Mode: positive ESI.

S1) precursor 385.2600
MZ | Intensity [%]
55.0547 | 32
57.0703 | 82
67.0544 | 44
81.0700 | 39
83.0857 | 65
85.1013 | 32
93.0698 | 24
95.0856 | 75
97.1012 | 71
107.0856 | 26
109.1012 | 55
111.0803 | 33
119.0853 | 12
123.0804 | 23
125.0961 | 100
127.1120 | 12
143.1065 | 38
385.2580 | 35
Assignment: Low-mass fragments fit 143.1065 C8H15O2+, 127.1120 C8H15O+, 125.0961 C8H13O+, 123.0804 C8H11O+, 119.0853 C9H11+, 111.0803 C7H11O+, 109.1012 C8H13+, 107.0856 C8H11+, 97.1012 C7H13+, 95.0856 C7H11+, 93.0698 C7H9+, 85.1013 C6H13+, 83.0857 C6H11+, 81.0700 C6H9+, 67.0544 C5H7+, 57.0703 C4H9+, 55.0547 C4H7+. Observed at 6.7 min.

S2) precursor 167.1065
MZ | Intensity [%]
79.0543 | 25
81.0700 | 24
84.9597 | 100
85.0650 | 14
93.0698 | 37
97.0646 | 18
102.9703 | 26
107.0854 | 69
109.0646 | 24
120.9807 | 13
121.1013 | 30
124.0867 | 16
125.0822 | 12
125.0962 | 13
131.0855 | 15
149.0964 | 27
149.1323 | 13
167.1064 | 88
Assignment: Ion formula C10H15O2+; adduct and structure open. Observed at 6.6 min.
Assigned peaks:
167.1064 C10H15O2+ precursor
149.0964 C10H13O+ (H2O lost)
131.0855 C10H11+ (2 H2O lost)
125.0962 C8H13O+ (C2H2O lost)
121.1013 C9H13+ (CH2O2 lost)
109.0646 C7H9O+ (C3H6O lost)
107.0854 C8H11+ (C2H4O2 lost)
97.0646 C6H9O+ (C4H6O lost)
93.0698 C7H9+ (C3H6O2 lost)
85.0650 C5H9O+ (C5H6O lost)
81.0700 C6H9+ (C4H6O2 lost)
79.0543 C6H7+ (C4H8O2 lost)

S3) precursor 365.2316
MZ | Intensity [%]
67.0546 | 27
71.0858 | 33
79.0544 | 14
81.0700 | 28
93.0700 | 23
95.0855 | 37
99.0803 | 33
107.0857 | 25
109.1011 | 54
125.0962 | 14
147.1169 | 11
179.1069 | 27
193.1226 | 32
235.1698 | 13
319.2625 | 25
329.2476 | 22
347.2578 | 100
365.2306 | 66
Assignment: Ion formula C21H33O5+; adduct and structure open. Observed at 6.4 min.
Assigned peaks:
365.2306 C21H33O5+ precursor
235.1698 C15H23O2+ (C6H10O3 lost)
193.1226 C12H17O2+ (C9H16O3 lost)
179.1069 C11H15O2+ (C10H18O3 lost)
147.1169 C11H15+
125.0962 C8H13O+
109.1011 C8H13+
107.0857 C8H11+
99.0803 C6H11O+
95.0855 C7H11+
93.0700 C7H9+
81.0700 C6H9+
79.0544 C6H7+
71.0858 C5H11+
67.0546 C5H7+

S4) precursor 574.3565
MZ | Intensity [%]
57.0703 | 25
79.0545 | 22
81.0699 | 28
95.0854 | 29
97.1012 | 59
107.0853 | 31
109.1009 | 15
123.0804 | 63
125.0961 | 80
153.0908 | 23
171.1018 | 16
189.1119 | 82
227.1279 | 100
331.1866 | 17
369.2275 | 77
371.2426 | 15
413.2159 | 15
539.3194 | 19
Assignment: Best ion formula, uncertain: C29H52NO10+. Observed at 6.7 min.
Assigned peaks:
539.3194 C29H47O9+ (H2O + NH3 lost)
413.2159 C21H33O8+ (C8H19NO2 lost)
371.2426 C20H35O6+
369.2275 C20H33O6+
227.1279 C12H19O4+
189.1119 C9H17O4+
171.1018 C9H15O3+
153.0908 C9H13O2+
125.0961 C8H13O+
123.0804 C8H11O+
109.1009 C8H13+
107.0853 C8H11+
97.1012 C7H13+
95.0854 C7H11+
81.0699 C6H9+
79.0545 C6H7+
57.0703 C4H9+

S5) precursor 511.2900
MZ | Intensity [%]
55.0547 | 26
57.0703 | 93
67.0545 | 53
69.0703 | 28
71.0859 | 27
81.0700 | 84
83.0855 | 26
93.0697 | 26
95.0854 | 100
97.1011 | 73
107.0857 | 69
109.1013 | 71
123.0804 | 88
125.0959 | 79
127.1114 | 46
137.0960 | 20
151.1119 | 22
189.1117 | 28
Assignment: Formula candidates: C27H43O9+ (score 0.62, explains 100%). If C27H43O9+: fragments: 189.1117 C9H17O4+, 151.1119 C10H15O+, 137.0960 C9H13O+, 127.1114 C8H15O+, 125.0959 C8H13O+, 123.0804 C8H11O+, 109.1013 C8H13+, 107.0857 C8H11+, 97.1011 C7H13+, 95.0854 C7H11+, 93.0697 C7H9+, 83.0855 C6H11+, 81.0700 C6H9+, 71.0859 C5H11+, 69.0703 C5H9+, 67.0545 C5H7+, 57.0703 C4H9+, 55.0547 C4H7+. Observed at 6.7 min.

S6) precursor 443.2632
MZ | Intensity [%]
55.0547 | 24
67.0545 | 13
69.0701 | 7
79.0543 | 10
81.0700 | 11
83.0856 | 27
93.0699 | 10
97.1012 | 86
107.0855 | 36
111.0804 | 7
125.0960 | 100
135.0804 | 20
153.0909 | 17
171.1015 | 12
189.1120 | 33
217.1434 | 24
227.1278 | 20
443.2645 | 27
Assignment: Best ion formula, uncertain: C23H39O8+. Observed at 6.4 min.
Assigned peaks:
443.2645 C23H39O8+ precursor
227.1278 C12H19O4+
217.1434 C11H21O4+
189.1120 C9H17O4+
171.1015 C9H15O3+
153.0909 C9H13O2+
135.0804 C9H11O+
125.0960 C8H13O+
111.0804 C7H11O+
107.0855 C8H11+
97.1012 C7H13+
93.0699 C7H9+
83.0856 C6H11+
81.0700 C6H9+
79.0543 C6H7+
69.0701 C5H9+
67.0545 C5H7+
55.0547 C4H7+

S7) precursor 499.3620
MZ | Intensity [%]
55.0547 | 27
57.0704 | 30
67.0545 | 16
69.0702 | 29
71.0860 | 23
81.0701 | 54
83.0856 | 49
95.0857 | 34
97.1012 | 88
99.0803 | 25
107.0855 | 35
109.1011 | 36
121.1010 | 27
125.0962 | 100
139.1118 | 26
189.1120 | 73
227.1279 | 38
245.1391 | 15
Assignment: Best ion formula, uncertain: C28H51O7+. Observed at 6.6 min.
Assigned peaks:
245.1391 C12H21O5+
227.1279 C12H19O4+
189.1120 C9H17O4+
139.1118 C9H15O+
125.0962 C8H13O+
121.1010 C9H13+
109.1011 C8H13+
107.0855 C8H11+
99.0803 C6H11O+
97.1012 C7H13+
95.0857 C7H11+
83.0856 C6H11+
81.0701 C6H9+
71.0860 C5H11+
69.0702 C5H9+
67.0545 C5H7+
57.0704 C4H9+
55.0547 C4H7+

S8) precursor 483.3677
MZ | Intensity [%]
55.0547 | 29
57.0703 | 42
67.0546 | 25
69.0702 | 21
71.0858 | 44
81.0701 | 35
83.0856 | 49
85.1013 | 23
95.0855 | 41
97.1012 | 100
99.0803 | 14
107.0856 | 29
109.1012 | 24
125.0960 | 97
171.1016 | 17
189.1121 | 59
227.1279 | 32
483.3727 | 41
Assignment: Formula candidates: C28H51O6+ (score 0.89, explains 100%). Top candidate: [M+H]+ of C28H50O6. If C28H51O6+: fragments: 227.1279 C12H19O4+, 189.1121 C9H17O4+, 171.1016 C9H15O3+, 125.0960 C8H13O+, 109.1012 C8H13+, 107.0856 C8H11+, 99.0803 C6H11O+, 97.1012 C7H13+, 95.0855 C7H11+, 85.1013 C6H13+, 83.0856 C6H11+, 81.0701 C6H9+, 71.0858 C5H11+, 69.0702 C5H9+, 67.0546 C5H7+, 57.0703 C4H9+, 55.0547 C4H7+. Observed at 6.6 min.

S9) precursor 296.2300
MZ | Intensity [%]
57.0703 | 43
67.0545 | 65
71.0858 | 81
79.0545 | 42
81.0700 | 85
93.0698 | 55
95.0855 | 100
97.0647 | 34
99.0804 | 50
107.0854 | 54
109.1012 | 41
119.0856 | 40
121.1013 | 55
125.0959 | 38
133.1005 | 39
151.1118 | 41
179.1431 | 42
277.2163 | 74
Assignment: Likely formula C18H30O3 ([M+H]+, ion C18H31O3+). Class: Fatty Acyls. The selected precursor is its M+1 isotope peak. Observed at 6.5 min.

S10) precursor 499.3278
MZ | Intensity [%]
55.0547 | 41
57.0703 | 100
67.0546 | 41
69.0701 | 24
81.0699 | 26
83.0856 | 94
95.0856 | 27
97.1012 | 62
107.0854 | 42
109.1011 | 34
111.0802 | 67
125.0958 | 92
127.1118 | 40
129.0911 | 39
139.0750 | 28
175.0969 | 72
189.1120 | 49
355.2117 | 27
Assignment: Low-mass fragments fit 129.0911 C7H13O2+, 127.1118 C8H15O+, 125.0958 C8H13O+, 111.0802 C7H11O+, 109.1011 C8H13+, 107.0854 C8H11+, 97.1012 C7H13+, 95.0856 C7H11+, 83.0856 C6H11+, 81.0699 C6H9+, 69.0701 C5H9+, 67.0546 C5H7+, 57.0703 C4H9+, 55.0547 C4H7+. Observed at 6.5 min.

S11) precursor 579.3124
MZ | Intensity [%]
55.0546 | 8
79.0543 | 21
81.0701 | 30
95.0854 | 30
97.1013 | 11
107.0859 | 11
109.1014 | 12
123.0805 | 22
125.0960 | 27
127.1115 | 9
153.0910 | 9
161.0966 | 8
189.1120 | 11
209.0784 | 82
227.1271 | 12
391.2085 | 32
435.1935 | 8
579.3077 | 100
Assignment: Formula candidates: C29H48NaO10+ (score 0.21, explains 93%). Low-mass fragments fit 153.0910 C9H13O2+, 127.1115 C8H15O+, 125.0960 C8H13O+, 123.0805 C8H11O+, 109.1014 C8H13+, 107.0859 C8H11+, 97.1013 C7H13+, 95.0854 C7H11+, 81.0701 C6H9+, 79.0543 C6H7+, 55.0546 C4H7+. Observed at 6.7 min.

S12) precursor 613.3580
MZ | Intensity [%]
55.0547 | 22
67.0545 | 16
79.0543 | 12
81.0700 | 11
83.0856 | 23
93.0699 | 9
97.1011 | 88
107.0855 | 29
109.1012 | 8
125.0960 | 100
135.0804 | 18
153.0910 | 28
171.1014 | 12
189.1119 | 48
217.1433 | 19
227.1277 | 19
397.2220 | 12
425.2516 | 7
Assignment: Best ion formula, uncertain: C32H53O11+. Observed at 6.4 min.
Assigned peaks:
397.2220 C21H33O7+
227.1277 C12H19O4+
217.1433 C11H21O4+
189.1119 C9H17O4+
171.1014 C9H15O3+
153.0910 C9H13O2+
135.0804 C9H11O+
125.0960 C8H13O+
109.1012 C8H13+
107.0855 C8H11+
97.1011 C7H13+
93.0699 C7H9+
83.0856 C6H11+
81.0700 C6H9+
79.0543 C6H7+
67.0545 C5H7+
55.0547 C4H7+

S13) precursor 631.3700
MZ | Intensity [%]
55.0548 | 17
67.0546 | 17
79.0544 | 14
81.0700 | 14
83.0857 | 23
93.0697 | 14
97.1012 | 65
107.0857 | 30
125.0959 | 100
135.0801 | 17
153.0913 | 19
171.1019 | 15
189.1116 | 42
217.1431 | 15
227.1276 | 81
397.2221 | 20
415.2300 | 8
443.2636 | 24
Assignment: Likely formula C32H54O12 ([M+H]+, ion C32H55O12+). Observed at 6.4 min.
Assigned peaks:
443.2636 C23H39O8+ (C9H16O4 lost)
397.2221 C21H33O7+
227.1276 C12H19O4+
217.1431 C11H21O4+
189.1116 C9H17O4+
171.1019 C9H15O3+
153.0913 C9H13O2+
135.0801 C9H11O+
125.0959 C8H13O+
107.0857 C8H11+
97.1012 C7H13+
93.0697 C7H9+
83.0857 C6H11+
81.0700 C6H9+
79.0544 C6H7+
67.0546 C5H7+
55.0548 C4H7+

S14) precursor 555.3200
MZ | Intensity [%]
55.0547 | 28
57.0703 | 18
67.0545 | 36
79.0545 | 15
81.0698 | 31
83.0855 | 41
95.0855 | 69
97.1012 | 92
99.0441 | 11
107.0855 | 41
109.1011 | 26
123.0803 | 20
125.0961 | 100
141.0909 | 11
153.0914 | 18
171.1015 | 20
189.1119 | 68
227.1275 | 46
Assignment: Formula candidates: C35H43N2O4+ (score 0.27, explains 100%). Low-mass fragments fit 171.1015 C9H15O3+, 153.0914 C9H13O2+, 141.0909 C8H13O2+, 125.0961 C8H13O+, 123.0803 C8H11O+, 109.1011 C8H13+, 107.0855 C8H11+, 99.0441 C5H7O2+, 97.1012 C7H13+, 95.0855 C7H11+, 83.0855 C6H11+, 81.0698 C6H9+, 79.0545 C6H7+, 67.0545 C5H7+, 57.0703 C4H9+, 55.0547 C4H7+. Observed at 6.6 min.

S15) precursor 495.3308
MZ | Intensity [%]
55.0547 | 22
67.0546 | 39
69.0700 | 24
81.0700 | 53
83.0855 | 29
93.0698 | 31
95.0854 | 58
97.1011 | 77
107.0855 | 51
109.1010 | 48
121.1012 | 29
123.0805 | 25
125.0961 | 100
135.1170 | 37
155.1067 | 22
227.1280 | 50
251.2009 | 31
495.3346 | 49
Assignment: Best ion formula, uncertain: C28H47O7+. Observed at 6.7 min.
Assigned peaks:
495.3346 C28H47O7+ precursor
251.2009 C16H27O2+
227.1280 C12H19O4+
155.1067 C9H15O2+
135.1170 C10H15+
125.0961 C8H13O+
123.0805 C8H11O+
121.1012 C9H13+
109.1010 C8H13+
107.0855 C8H11+
97.1011 C7H13+
95.0854 C7H11+
93.0698 C7H9+
83.0855 C6H11+
81.0700 C6H9+
69.0700 C5H9+
67.0546 C5H7+
55.0547 C4H7+

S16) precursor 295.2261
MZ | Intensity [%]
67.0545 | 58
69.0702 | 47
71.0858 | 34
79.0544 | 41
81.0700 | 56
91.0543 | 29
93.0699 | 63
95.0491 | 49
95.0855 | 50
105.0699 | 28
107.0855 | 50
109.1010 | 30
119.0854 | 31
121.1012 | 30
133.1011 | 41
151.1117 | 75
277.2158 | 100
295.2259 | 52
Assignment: Tentatively the lipid FA 18:3;O (C18H30O3, [M+H]+). Observed at 6.6 min.
Assigned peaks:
295.2259 C18H31O3+ precursor
277.2158 C18H29O2+ (H2O lost)
151.1117 C10H15O+ (C8H16O2 lost)
133.1011 C10H13+ (C8H18O3 lost)
121.1012 C9H13+ (C9H18O3 lost)
119.0854 C9H11+ (C9H20O3 lost)
109.1010 C8H13+ (C10H18O3 lost)
107.0855 C8H11+ (C10H20O3 lost)
105.0699 C8H9+ (C10H22O3 lost)
95.0855 C7H11+
95.0491 C6H7O+
93.0699 C7H9+
91.0543 C7H7+
81.0700 C6H9+
79.0544 C6H7+
71.0858 C5H11+
69.0702 C5H9+
67.0545 C5H7+

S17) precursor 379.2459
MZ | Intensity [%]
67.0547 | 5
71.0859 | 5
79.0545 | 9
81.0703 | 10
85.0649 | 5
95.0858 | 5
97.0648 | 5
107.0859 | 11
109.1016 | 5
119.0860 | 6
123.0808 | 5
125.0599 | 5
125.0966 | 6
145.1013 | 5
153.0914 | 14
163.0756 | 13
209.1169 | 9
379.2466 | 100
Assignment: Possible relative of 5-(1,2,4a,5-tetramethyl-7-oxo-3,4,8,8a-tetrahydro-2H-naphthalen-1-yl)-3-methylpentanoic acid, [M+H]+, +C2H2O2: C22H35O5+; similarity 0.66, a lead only. Formula candidates: C22H35O5+ (score 0.87, explains 100%). If C22H35O5+: fragments: 209.1169 C12H17O3+, 163.0756 C10H11O2+, 153.0914 C9H13O2+, 145.1013 C11H13+, 125.0966 C8H13O+, 125.0599 C7H9O2+, 123.0808 C8H11O+, 119.0860 C9H11+, 109.1016 C8H13+, 107.0859 C8H11+, 97.0648 C6H9O+, 95.0858 C7H11+, 85.0649 C5H9O+, 81.0703 C6H9+, 79.0545 C6H7+, 71.0859 C5H11+, 67.0547 C5H7+. Observed at 6.5 min.

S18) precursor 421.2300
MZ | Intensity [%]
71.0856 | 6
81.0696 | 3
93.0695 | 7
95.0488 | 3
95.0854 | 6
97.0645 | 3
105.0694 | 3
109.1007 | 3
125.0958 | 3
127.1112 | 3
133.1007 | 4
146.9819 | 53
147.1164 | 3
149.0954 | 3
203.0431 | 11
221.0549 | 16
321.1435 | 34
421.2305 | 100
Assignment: [M+Na]+ of C18H39O7P; best candidate, uncertain: Tri(butoxyethyl)phosphate, CCCCOCCOP(=O)(OCCOCCCC)OCCOCCCC. A better scan would help confirm this. Observed at 6.5 min.
Assigned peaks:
421.2305 C18H39NaO7P+ precursor
321.1435 C12H27NaO6P+ (C6H12O lost)
221.0549 C6H15NaO5P+
149.0954 C10H13O+
147.1164 C11H15+
146.9819 C2H5NaO4P+
133.1007 C10H13+
127.1112 C8H15O+
125.0958 C8H13O+
109.1007 C8H13+
105.0694 C8H9+
97.0645 C6H9O+
95.0854 C7H11+
95.0488 C6H7O+
93.0695 C7H9+
81.0696 C6H9+
71.0856 C5H11+
Possible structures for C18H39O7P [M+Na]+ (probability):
Tri(butoxyethyl)phosphate, CCCCOCCOP(=O)(OCCOCCCC)OCCOCCCC: 0.64
none of these: 0.36

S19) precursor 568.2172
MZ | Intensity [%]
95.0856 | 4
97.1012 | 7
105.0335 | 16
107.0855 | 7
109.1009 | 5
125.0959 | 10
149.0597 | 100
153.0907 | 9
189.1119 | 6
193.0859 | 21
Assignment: Likely formula C30H30O10 ([M+NH4]+, ion C30H34NO10+). Observed at 6.5 min.
Assigned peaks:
193.0859 C11H13O3+
189.1119 C9H17O4+
153.0907 C9H13O2+
149.0597 C9H9O2+
125.0959 C8H13O+
109.1009 C8H13+
107.0855 C8H11+
105.0335 C7H5O+
97.1012 C7H13+
95.0856 C7H11+
Possible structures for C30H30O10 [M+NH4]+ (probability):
O=C(OCCOCCOC(=O)c1ccccc1C(=O)OCCOCCOC(=O)c1ccccc1)c1ccccc1 (in silico): 0.18
none of these: 0.82

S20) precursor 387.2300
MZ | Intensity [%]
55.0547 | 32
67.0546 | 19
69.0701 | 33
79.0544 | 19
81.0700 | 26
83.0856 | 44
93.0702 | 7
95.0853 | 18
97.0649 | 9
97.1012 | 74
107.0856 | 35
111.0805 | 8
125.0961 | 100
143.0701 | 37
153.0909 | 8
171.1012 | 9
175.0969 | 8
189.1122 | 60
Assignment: Low-mass fragments fit 171.1012 C9H15O3+, 143.0701 C7H11O3+, 125.0961 C8H13O+, 111.0805 C7H11O+, 107.0856 C8H11+, 97.1012 C7H13+, 97.0649 C6H9O+, 95.0853 C7H11+, 93.0702 C7H9+, 83.0856 C6H11+, 81.0700 C6H9+, 79.0544 C6H7+, 69.0701 C5H9+, 67.0546 C5H7+, 55.0547 C4H7+. Observed at 6.4 min.

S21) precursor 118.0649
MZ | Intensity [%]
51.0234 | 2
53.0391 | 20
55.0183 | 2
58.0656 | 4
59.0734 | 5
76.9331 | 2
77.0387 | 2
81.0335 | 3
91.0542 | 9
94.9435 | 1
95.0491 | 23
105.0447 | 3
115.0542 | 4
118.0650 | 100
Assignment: Best ion formula, uncertain: C8H8N+. Observed at 6.5 min.

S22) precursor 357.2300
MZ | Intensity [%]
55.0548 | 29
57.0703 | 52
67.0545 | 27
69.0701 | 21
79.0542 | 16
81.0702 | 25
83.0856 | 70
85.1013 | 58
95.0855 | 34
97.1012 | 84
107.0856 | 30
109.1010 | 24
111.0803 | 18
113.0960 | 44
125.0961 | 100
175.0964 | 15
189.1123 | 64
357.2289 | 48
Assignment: Low-mass fragments fit 125.0961 C8H13O+, 113.0960 C7H13O+, 111.0803 C7H11O+, 109.1010 C8H13+, 107.0856 C8H11+, 97.1012 C7H13+, 95.0855 C7H11+, 85.1013 C6H13+, 83.0856 C6H11+, 81.0702 C6H9+, 79.0542 C6H7+, 69.0701 C5H9+, 67.0545 C5H7+, 57.0703 C4H9+, 55.0548 C4H7+. Observed at 6.5 min.

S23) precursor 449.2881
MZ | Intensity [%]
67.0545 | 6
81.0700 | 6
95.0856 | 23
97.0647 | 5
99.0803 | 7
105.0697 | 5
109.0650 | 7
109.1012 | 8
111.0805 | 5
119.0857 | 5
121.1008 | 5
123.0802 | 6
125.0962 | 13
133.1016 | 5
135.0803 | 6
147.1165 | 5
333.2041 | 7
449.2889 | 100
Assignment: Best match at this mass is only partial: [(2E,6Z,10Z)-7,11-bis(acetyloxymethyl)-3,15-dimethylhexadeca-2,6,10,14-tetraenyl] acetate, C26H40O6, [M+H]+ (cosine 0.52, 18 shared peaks). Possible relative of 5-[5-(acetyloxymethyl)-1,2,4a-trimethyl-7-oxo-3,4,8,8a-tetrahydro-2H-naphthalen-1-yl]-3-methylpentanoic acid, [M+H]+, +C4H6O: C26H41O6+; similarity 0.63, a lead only. Formula candidates: C26H41O6+ (score 0.57, explains 95%). If C26H41O6+: main product ions: 147.1165 C11H15+, 135.0803 C9H11O+, 133.1016 C10H13+, 125.0962 C8H13O+, 123.0802 C8H11O+, 121.1008 C9H13+, 119.0857 C9H11+, 111.0805 C7H11O+, 109.1012 C8H13+, 109.0650 C7H9O+, 105.0697 C8H9+, 99.0803 C6H11O+, 97.0647 C6H9O+, 95.0856 C7H11+, 81.0700 C6H9+, 67.0545 C5H7+. Observed at 6.5 min.

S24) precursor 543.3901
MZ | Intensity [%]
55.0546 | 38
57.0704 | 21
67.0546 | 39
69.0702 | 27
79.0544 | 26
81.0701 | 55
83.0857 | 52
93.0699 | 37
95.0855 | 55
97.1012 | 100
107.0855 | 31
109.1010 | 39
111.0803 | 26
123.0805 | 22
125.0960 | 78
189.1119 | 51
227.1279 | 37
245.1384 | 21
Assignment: Best ion formula, uncertain: C30H55O8+. Observed at 6.4 min.
Assigned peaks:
245.1384 C12H21O5+
227.1279 C12H19O4+
189.1119 C9H17O4+
125.0960 C8H13O+
123.0805 C8H11O+
111.0803 C7H11O+
109.1010 C8H13+
107.0855 C8H11+
97.1012 C7H13+
95.0855 C7H11+
93.0699 C7H9+
83.0857 C6H11+
81.0701 C6H9+
79.0544 C6H7+
69.0702 C5H9+
67.0546 C5H7+
57.0704 C4H9+
55.0546 C4H7+

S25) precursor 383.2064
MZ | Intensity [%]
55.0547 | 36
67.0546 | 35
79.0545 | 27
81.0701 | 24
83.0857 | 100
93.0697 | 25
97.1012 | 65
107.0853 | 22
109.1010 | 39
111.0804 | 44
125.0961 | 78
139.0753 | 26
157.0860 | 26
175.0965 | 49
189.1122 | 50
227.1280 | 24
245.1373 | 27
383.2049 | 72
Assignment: Best ion formula, uncertain: C20H31O7+. Another ion of the same compound would help confirm this. Observed at 6.6 min.
Assigned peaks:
383.2049 C20H31O7+ precursor
245.1373 C12H21O5+ (C8H10O2 lost)
227.1280 C12H19O4+ (C8H12O3 lost)
189.1122 C9H17O4+ (C11H14O3 lost)
175.0965 C8H15O4+
157.0860 C8H13O3+
139.0753 C8H11O2+
125.0961 C8H13O+
111.0804 C7H11O+
109.1010 C8H13+
107.0853 C8H11+
97.1012 C7H13+
93.0697 C7H9+
83.0857 C6H11+
81.0701 C6H9+
79.0545 C6H7+
67.0546 C5H7+
55.0547 C4H7+

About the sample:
Organism or sample type: Homo sapiens
MS platform: Q Exactive
This injection: method: C18 reverse phase, positive mode, Q Exactive; extract: ethanol-water (9:1); time: visit 2; treatment: sleep restriction/sleep loss; material: stool
Study: ONR Primary - Stool
